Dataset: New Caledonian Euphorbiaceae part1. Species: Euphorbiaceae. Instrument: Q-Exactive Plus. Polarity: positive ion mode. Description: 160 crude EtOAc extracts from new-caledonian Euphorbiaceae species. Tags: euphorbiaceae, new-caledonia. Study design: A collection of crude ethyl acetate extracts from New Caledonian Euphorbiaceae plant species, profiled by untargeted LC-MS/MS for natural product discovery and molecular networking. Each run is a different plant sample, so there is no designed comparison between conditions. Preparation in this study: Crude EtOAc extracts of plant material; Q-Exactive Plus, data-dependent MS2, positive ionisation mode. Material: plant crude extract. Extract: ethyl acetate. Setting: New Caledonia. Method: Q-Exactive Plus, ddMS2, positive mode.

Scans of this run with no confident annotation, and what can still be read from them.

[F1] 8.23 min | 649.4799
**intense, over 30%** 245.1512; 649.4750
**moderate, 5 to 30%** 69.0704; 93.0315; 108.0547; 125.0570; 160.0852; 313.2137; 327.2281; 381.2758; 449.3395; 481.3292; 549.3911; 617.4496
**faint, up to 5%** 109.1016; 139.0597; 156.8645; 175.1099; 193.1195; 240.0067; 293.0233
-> Small ions: 69.0704 C5H9+. No confident formula. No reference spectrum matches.

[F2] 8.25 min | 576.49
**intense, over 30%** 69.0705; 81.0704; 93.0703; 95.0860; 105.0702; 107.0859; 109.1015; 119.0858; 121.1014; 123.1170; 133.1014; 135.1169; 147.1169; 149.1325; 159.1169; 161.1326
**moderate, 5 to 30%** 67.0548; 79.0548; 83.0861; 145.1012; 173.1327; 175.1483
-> Small ions: 173.1327 C13H17+, 161.1326 C12H17+, 159.1169 C12H15+, 149.1325 C11H17+, 147.1169 C11H15+, 145.1012 C11H13+, 135.1169 C10H15+, 133.1014 C10H13+, 123.1170 C9H15+, 119.0858 C9H11+, 109.1015 C8H13+, 107.0859 C8H11+, 105.0702 C8H9+, 95.0860 C7H11+, 93.0703 C7H9+, 83.0861 C6H11+, 81.0704 C6H9+. No confident formula. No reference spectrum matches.

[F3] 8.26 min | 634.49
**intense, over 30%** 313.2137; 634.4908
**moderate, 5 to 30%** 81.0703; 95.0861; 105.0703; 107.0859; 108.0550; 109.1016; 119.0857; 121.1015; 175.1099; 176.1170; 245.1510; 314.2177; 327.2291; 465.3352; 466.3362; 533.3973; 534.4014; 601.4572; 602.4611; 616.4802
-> Small ions: 119.0857 C9H11+, 109.1016 C8H13+, 107.0859 C8H11+, 105.0703 C8H9+, 95.0861 C7H11+, 81.0703 C6H9+. No confident formula. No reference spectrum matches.

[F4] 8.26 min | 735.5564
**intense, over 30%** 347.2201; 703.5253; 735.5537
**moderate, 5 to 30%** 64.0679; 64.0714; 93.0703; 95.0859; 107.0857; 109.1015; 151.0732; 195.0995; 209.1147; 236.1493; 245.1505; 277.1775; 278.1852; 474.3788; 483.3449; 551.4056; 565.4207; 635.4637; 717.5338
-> Small ions: 109.1015 C8H13+, 107.0857 C8H11+, 95.0859 C7H11+, 93.0703 C7H9+. No confident formula. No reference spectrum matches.

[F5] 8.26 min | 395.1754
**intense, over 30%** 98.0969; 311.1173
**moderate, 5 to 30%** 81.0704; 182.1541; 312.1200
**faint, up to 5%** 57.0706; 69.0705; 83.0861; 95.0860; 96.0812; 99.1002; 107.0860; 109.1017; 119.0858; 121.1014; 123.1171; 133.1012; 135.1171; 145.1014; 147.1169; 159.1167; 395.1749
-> Small ions: 98.0969 C6H12N+, 81.0704 C6H9+. No confident formula. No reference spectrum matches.

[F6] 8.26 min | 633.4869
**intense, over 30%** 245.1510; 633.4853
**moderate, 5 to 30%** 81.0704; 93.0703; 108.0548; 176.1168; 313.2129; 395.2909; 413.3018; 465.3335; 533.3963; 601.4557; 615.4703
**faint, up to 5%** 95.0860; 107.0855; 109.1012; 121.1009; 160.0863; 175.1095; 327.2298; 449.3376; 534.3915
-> Small ions: 109.1012 C8H13+, 107.0855 C8H11+, 95.0860 C7H11+, 93.0703 C7H9+, 81.0704 C6H9+. No confident formula. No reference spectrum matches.

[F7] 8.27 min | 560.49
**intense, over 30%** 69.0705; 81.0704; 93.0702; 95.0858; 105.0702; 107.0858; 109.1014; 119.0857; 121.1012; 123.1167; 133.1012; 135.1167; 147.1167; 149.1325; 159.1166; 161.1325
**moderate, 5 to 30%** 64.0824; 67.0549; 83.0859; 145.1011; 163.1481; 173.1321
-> Small ions: 163.1481 C12H19+, 161.1325 C12H17+, 159.1166 C12H15+, 149.1325 C11H17+, 147.1167 C11H15+, 145.1011 C11H13+, 135.1167 C10H15+, 133.1012 C10H13+, 123.1167 C9H15+, 119.0857 C9H11+, 109.1014 C8H13+, 107.0858 C8H11+, 105.0702 C8H9+, 95.0858 C7H11+, 93.0702 C7H9+, 83.0859 C6H11+, 81.0704 C6H9+. No confident formula. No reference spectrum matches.

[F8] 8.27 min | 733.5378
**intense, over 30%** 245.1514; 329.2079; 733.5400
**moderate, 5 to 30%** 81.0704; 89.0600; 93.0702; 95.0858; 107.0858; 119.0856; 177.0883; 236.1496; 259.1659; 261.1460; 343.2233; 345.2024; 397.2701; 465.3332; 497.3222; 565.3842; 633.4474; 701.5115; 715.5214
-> Small ions: 119.0856 C9H11+, 107.0858 C8H11+, 95.0858 C7H11+, 93.0702 C7H9+, 89.0600 C4H9O2+, 81.0704 C6H9+. Possible markers: 89.0600 (polyethylene glycol unit). No confident formula. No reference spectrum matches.
